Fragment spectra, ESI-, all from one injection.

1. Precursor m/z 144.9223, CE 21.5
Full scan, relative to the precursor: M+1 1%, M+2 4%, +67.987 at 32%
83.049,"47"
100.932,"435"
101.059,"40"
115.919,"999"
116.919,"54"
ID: Likely inorganic or metal-containing ion. Estimated probability 0.80. Eluted at 25.6 min.

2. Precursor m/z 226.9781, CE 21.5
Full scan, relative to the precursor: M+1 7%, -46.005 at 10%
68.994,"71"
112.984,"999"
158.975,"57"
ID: Likely inorganic or metal-containing ion. A better scan would help confirm this. Estimated probability 0.78. Eluted at 25.7 min.

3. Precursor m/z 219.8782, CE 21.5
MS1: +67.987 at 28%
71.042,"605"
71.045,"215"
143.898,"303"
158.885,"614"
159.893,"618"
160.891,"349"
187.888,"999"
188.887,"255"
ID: Likely inorganic or metal-containing ion. Estimated probability 0.80. Eluted at 25.6 min.

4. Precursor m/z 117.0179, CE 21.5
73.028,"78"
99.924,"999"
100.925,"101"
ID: Likely inorganic or metal-containing ion. Estimated probability 0.80. The spectrum may be mixed. Eluted at 25.6 min.

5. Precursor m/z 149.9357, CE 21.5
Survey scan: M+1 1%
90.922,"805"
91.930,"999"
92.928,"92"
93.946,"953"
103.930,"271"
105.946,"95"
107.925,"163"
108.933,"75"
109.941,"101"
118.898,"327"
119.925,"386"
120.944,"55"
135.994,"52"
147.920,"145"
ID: Likely inorganic or metal-containing ion. Estimated probability 0.80. Eluted at 25.7 min.

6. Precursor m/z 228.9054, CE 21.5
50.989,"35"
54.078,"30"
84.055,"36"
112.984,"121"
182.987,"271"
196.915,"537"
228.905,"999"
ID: Likely inorganic or metal-containing ion. Estimated probability 0.80. Eluted at 25.7 min.

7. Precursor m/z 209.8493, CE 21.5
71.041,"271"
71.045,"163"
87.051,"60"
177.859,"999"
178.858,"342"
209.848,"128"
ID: Likely inorganic or metal-containing ion. A better scan would help confirm this. Estimated probability 0.78. Eluted at 25.6 min.

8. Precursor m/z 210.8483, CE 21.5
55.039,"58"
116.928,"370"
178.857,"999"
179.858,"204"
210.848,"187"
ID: Likely inorganic or metal-containing ion. Estimated probability 0.65. The spectrum may be mixed. Eluted at 25.6 min.

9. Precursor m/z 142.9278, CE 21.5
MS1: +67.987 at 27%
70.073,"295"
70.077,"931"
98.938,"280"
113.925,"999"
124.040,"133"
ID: Likely inorganic or metal-containing ion. Estimated probability 0.80. Eluted at 25.7 min.

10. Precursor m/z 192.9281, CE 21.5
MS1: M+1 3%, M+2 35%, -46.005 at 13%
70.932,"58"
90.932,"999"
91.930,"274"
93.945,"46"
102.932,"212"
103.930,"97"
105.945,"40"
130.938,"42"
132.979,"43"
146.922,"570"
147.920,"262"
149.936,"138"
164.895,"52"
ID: Likely inorganic or metal-containing ion. Estimated probability 0.80. Eluted at 25.6 min.

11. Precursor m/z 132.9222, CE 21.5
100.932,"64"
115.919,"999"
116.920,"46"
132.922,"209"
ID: Likely inorganic or metal-containing ion. A better scan would help confirm this. Estimated probability 0.77. Eluted at 25.6 min.

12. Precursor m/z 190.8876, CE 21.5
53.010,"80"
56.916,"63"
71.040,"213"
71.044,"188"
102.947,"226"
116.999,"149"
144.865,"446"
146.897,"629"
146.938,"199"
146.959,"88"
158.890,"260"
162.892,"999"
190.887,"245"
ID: Likely inorganic or metal-containing ion. Estimated probability 0.80. The spectrum may be mixed. Eluted at 25.5 min.

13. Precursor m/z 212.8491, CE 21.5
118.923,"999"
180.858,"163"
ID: Likely inorganic or metal-containing ion. Estimated probability 0.80. The spectrum may be mixed. Eluted at 25.6 min.

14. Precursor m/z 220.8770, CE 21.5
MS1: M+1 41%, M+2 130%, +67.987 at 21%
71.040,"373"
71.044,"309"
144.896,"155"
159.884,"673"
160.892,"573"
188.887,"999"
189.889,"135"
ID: Likely inorganic or metal-containing ion. Estimated probability 0.80. Eluted at 25.6 min.

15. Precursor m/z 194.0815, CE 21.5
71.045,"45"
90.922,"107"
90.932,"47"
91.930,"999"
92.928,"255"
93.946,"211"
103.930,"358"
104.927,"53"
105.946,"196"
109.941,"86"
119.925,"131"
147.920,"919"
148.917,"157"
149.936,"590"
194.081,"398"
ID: Likely inorganic or metal-containing ion. Estimated probability 0.80. The spectrum may be mixed. Eluted at 25.7 min.

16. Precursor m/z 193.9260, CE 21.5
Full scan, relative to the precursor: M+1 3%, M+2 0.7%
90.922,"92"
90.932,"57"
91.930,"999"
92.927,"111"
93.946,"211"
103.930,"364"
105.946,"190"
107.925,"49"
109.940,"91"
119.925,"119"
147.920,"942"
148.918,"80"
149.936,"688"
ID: Likely inorganic or metal-containing ion. Estimated probability 0.80. Eluted at 25.6 min.

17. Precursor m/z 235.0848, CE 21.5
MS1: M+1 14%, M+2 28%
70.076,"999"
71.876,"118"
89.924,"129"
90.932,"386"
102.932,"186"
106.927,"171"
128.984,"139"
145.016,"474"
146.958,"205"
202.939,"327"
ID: Likely inorganic or metal-containing ion. A better scan would help confirm this. Estimated probability 0.78. Eluted at 25.6 min.

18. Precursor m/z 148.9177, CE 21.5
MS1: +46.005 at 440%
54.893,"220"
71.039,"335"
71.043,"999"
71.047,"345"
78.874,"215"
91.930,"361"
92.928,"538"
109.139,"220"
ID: Likely inorganic or metal-containing ion. A better scan would help confirm this. Estimated probability 0.78. Eluted at 25.7 min.

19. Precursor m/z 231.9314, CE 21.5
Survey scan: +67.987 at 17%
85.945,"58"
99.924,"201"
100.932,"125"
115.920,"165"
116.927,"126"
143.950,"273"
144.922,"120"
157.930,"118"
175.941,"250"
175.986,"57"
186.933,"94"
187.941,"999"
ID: Likely inorganic or metal-containing ion. Estimated probability 0.80. Eluted at 25.6 min.

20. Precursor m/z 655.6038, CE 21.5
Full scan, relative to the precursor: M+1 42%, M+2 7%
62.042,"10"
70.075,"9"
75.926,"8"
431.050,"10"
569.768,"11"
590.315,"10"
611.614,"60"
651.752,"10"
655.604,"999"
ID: Likely inorganic or metal-containing ion. A better scan would help confirm this. Estimated probability 0.78. Eluted at 25.6 min.

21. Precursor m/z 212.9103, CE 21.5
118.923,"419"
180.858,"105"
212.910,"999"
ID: Likely inorganic or metal-containing ion. Estimated probability 0.80. Eluted at 25.6 min.

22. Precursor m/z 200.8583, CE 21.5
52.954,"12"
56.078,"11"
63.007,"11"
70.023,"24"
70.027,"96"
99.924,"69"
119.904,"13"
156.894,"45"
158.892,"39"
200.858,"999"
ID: Likely inorganic or metal-containing ion. A better scan would help confirm this. Estimated probability 0.78. Eluted at 25.6 min.

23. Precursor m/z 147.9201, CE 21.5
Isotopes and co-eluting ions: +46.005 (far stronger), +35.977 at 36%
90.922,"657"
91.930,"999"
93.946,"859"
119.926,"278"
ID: Likely inorganic or metal-containing ion. Estimated probability 0.80. Eluted at 25.6 min.

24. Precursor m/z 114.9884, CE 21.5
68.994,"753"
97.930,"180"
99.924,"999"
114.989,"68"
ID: Likely inorganic or metal-containing ion. A better scan would help confirm this. Estimated probability 0.78. The spectrum may be mixed. Eluted at 25.6 min.

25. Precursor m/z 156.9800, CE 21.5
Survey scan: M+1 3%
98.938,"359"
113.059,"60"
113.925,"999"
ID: Likely inorganic or metal-containing ion. Estimated probability 0.80. Eluted at 25.6 min.

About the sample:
Source: Solanum lycopersicum
MS platform: Thermo Q Exactive Plus Orbitrap
Study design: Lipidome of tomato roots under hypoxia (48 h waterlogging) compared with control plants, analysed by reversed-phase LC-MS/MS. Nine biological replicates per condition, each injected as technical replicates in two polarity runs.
This injection: material: roots; treatment: control (no waterlogging); strain: Moneymaker; extract: isopropanol/chloroform/methanol lipid extraction; method: C30 reversed phase, negative mode
Study: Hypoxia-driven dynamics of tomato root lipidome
